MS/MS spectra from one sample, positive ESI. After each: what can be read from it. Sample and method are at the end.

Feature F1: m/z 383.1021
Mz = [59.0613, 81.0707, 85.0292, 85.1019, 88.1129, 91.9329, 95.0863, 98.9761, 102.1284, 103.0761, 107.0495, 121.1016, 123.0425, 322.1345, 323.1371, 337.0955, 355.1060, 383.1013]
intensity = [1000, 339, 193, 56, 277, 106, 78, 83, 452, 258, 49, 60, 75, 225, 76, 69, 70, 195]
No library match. Candidate ion formulas, none certain: C18H16ClN6O2+ (86% of fragment height); C15H19N4O6S+ (82% of fragment height). Fragments with one fitting formula: 121.1016 C9H13+, 102.1284 C6H16N+, 95.0863 C7H11+, 88.1129 C5H14N+, 85.1019 C6H13+, 85.0292 C4H5O2+, 81.0707 C6H9+, 59.0613 C2H7N2+. Eluted at 1.9 min.

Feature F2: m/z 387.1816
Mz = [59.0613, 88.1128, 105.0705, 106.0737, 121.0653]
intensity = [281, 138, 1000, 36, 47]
ann = ["", "", "C8H9+", "", "C8H9O+"]
Likely formula C22H26O6 ([M+H]+, ion C22H27O6+). (p = 0.89). Eluted at 2.0 min.
Candidates for C22H26O6 [M+H]+, with the chance of each: Cc1ccc(C2OC3COC(c4ccc(C)cc4)OC3C(C(O)CO)O2)cc1 (0.51); Cc1ccc(C2OCC(C3OC(c4ccc(C)cc4)OC3C(O)CO)O2)cc1 (0.05); Cc1ccc(C2OCC(C(O)C(O)C3COC(c4ccc(C)cc4)O3)O2)cc1 (0.04); none of these (0.40)

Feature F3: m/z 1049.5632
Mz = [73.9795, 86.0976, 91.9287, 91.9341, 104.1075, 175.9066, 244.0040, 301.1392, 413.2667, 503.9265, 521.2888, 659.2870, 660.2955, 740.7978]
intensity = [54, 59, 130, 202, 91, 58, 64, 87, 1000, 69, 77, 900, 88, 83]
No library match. Formula: undetermined. Fragments with one fitting formula: 104.1075 C5H14NO+, 86.0976 C5H12N+. Eluted at 4.3 min.

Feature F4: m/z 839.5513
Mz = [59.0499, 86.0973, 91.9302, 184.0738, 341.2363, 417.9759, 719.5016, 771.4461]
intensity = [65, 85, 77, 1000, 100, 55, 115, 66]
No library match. Formula: undetermined. Fragments with one fitting formula: 86.0973 C5H12N+, 59.0499 C3H7O+. Eluted at 6.9 min.

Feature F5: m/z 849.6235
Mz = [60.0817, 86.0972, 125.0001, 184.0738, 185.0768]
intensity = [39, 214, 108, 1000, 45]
Best ion formula, uncertain: C49H87NO8P+. Eluted at 12.5 min.

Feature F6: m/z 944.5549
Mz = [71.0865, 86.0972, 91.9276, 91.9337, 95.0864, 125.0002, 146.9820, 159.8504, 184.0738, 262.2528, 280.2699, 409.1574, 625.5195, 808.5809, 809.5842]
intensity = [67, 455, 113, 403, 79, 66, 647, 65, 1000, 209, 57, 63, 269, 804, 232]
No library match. Formula: undetermined. Fragments with one fitting formula: 95.0864 C7H11+, 86.0972 C5H12N+, 71.0865 C5H11+. Eluted at 13.5 min.

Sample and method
Source: Homo sapiens
MS platform: Q-Exactive
Preparation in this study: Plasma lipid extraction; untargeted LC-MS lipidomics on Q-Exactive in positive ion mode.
Method: positive mode LC-MS, Q-Exactive
Material: plasma
Clinical group: early-stage lung cancer
Study: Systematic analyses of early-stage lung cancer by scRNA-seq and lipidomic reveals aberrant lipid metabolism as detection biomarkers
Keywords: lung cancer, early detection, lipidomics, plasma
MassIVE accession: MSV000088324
